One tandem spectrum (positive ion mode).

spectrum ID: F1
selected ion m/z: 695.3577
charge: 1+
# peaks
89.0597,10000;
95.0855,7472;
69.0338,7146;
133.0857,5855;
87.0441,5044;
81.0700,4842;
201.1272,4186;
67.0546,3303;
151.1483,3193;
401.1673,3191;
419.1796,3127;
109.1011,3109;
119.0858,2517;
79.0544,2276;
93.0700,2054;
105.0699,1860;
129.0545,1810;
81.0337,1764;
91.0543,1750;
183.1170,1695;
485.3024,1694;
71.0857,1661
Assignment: By mass alone: 151.1483 C11H19+, 109.1011 C8H13+, 95.0855 C7H11+, 89.0597 C4H9O2+, 87.0441 C4H7O2+, 81.0700 C6H9+, 69.0338 C4H5O+, 67.0546 C5H7+. No formula scored well. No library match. It comes off at 5.9 min.

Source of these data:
Source: Homo sapiens
MS platform: Q Exactive
Study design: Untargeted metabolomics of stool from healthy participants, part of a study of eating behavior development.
Material: stool
Clinical group: healthy
Extract: ethanol-water (9:1)
Method: C18 RP-UHPLC, Q Exactive, positive mode
Dataset: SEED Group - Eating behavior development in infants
